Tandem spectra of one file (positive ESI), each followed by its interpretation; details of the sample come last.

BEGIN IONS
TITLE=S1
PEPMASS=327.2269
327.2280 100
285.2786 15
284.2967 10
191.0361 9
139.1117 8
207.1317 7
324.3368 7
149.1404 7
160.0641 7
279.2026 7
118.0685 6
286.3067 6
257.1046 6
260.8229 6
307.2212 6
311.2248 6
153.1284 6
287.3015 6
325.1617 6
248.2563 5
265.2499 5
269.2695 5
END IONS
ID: Best ion formula, uncertain: C20H32NaO2+. Another ion of the same compound would help confirm this. Retention 8.9 min.

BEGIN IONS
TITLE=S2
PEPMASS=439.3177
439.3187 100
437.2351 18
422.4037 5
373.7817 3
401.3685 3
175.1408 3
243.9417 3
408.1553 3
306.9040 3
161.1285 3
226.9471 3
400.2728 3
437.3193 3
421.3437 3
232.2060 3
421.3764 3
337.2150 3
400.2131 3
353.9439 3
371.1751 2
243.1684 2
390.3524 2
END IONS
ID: Best ion formula, uncertain: C27H44NaO3+. Another ion of the same compound would help confirm this. Retention 9.4 min.

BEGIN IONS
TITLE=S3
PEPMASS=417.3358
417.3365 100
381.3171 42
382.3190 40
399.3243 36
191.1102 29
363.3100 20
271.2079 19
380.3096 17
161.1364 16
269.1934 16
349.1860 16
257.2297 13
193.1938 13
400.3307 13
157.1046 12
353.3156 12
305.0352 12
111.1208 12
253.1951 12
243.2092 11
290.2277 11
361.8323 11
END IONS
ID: Best ion formula, uncertain: C27H45O3+. Retention 9.4 min.

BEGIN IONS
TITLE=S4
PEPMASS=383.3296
383.3315 100 precursor
365.3185 61 C27H41+ (H2O lost)
366.3238 26
213.1630 15 C16H21+ (C11H22O lost)
211.1515 14
225.1631 11 C17H21+ (C10H22O lost)
237.1544 11
313.2544 10 C22H33O+ (C5H10 lost)
199.1504 9
197.1363 9
253.1885 9
159.1162 7 C12H15+
151.1232 7
269.1979 7
145.1013 6 C11H13+
158.1038 6
239.1764 6
251.1816 6
264.9634 6
183.1116 6
170.1064 6
214.1691 6
END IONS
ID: Best ion formula, uncertain: C27H43O+. Class: Steroids and steroid derivatives. Retention 9.4 min.
Chance of each structure: 7-dehydrodesmosterol, CC(C)=CCCC(C)C1CCC2C3=CC=C4CC(O)CCC4(C)C3CCC21C as [M+H]+, p=0.30 | cholesta-5,7-dien-3beta,25-diol, CC(CCCC(C)(C)O)C1CCC2C3=CC=C4CC(O)CCC4(C)C3CCC21C as [M+H-H2O]+, p=0.08 | CC(C)CCCC(C)C1CC=C2C3=C(CCC21C)C1(C)CCC(O)CC1=CC3 as [M+H]+, p=0.08 | CC(C)CCCC(C)C1CCC2C3C=CC4=CCCC(=O)C4(C)C3CCC12C as [M+H]+, p=0.03 | none of these, p=0.51

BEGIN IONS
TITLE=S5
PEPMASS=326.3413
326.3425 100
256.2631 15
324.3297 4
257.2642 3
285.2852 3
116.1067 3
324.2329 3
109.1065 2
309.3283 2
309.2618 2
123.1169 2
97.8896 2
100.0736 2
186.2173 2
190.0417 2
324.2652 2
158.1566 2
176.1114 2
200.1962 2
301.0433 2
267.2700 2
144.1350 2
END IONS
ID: Tentatively amylamine-C16:0, CCCCCCCCCCCCCCCC(=O)NCCCCC or a related isomer (C21H43NO, [M+H]+). Retention 9.7 min.

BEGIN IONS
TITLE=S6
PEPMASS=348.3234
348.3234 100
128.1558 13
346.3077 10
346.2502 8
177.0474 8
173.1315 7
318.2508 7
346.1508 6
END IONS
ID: Ion formula C21H43NNaO+; adduct and structure open. Another ion of the same compound would help confirm this. Retention 9.7 min.

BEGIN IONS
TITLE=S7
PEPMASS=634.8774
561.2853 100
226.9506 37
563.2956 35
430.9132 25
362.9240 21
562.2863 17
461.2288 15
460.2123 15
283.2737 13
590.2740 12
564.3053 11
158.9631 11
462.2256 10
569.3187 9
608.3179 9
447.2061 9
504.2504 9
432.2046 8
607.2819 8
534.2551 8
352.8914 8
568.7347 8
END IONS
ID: Likely inorganic or metal-containing ion. A better scan would help confirm this. Retention 10.3 min.

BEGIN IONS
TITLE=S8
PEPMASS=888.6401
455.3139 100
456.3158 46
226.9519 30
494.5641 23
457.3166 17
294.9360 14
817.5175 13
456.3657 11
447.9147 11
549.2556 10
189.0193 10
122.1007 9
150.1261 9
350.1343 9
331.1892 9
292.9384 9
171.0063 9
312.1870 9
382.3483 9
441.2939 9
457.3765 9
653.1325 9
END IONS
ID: Best ion formula, uncertain: C54H88NaO8+. What was isolated is the M+1 isotope of that ion. Retention 11.0 min.

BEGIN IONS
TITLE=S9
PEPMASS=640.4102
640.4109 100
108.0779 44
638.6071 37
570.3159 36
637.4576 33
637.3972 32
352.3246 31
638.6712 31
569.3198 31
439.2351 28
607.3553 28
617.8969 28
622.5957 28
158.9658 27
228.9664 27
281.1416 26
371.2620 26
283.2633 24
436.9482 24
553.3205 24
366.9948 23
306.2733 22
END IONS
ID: Best ion formula, uncertain: C33H60NaO10+. What was isolated is the M+1 isotope of that ion. Retention 11.7 min.

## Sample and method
Species: Cyanobacteria
Mass spectrometer: maXis
Preparation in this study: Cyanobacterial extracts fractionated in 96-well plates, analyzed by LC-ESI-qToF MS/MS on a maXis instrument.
Method: LC-ESI-qToF MS/MS, maXis
Dataset: Cyanobacteria
